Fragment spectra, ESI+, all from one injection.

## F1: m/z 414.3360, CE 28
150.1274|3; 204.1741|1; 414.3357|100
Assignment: C27H44NO2+; most likely C27H43NO2 as [M+H]+. No structure assigned. This scan alone may not settle the call.
Possible structures for C27H43NO2 [M+H]+ (probability): Solasodine, CC1CCC2(NC1)OC1CC3C4CC=C5CC(O)CCC5(C)C4CCC3(C)C1C2C: 0.30; CC1CCC2(NC1)OC1CC3C4CCC5CCC=C(O)C5(C)C4CCC3(C)C1C2C: 0.09; none of these: 0.61
Assigned peaks: 150.1274 C10H16N+; 204.1741 C14H22N+; 414.3357 precursor

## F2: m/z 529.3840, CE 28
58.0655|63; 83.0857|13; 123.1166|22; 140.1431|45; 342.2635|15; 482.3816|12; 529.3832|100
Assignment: C28H53N2O7+; most likely C28H52N2O7 as [M+H]+. No structure assigned.
Assigned peaks: 58.0655 C3H8N+; 83.0857 C6H11+; 123.1166 C9H15+; 140.1431 C9H18N+; 342.2635 C19H36NO4+ (loss of C9H17NO3); 529.3832 precursor

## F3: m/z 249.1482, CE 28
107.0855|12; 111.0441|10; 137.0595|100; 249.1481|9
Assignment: C15H21O3+; most likely C15H20O3 as [M+H]+. No structure assigned.
Possible structures for C15H20O3 [M+H]+ (probability): 1-(4-hydroxy-3-methoxyphenyl)oct-4-en-3-one, CCCC=CC(=O)CCc1ccc(O)c(OC)c1: 0.22; 1-(4-hydroxy-3-methoxyphenyl)oct-7-en-3-one, C=CCCCC(=O)CCc1ccc(O)c(OC)c1: 0.04; none of these: 0.74
Assigned peaks: 107.0855 C8H11+ (loss of C7H10O3); 111.0441 C6H7O2+ (loss of C9H14O); 137.0595 C8H9O2+ (loss of C7H12O); 249.1481 precursor

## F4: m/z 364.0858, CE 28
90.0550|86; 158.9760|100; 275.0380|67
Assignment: C19H20Cl2NO2+; most likely C19H19Cl2NO2 as [M+H]+. No structure assigned.
Assigned peaks: 90.0550 C3H8NO2+; 158.9760 C7H5Cl2+; 275.0380 C16H13Cl2+ (loss of C3H7NO2)

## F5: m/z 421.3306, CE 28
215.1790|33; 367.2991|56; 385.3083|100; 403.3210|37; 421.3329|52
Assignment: Composition C26H45O4+; not identified further. Class: Steroids and steroid derivatives.
Assigned peaks: 215.1790 C16H23+; 367.2991 C26H39O+ (loss of 3 H2O); 403.3210 C26H43O3+ (loss of H2O); 421.3329 precursor

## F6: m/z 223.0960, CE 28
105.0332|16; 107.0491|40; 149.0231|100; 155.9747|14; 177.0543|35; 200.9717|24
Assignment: [M+H]+ of C12H14O4; best candidate, uncertain: Diethyl phthalate, CCOC(=O)c1ccccc1C(=O)OCC.
Possible structures for C12H14O4 [M+H]+ (probability): Diethyl phthalate, CCOC(=O)c1ccccc1C(=O)OCC: 0.56; none of these: 0.44
Assigned peaks: 105.0332 C7H5O+ (loss of C5H10O3); 107.0491 C7H7O+ (loss of C5H8O3); 149.0231 C8H5O3+ (loss of C4H10O); 177.0543 C10H9O3+ (loss of C2H6O)

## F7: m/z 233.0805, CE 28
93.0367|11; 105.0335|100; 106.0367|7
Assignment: Ion formula probably C13H13O4+.
Assigned peaks: 105.0335 C7H5O+ (loss of C6H8O3)

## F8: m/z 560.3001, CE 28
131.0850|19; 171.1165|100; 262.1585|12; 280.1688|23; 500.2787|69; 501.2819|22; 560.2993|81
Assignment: Neutral losses: C2H4O2 to 500.2787. By mass alone: 171.1165 C13H15+, 131.0850 C10H11+.
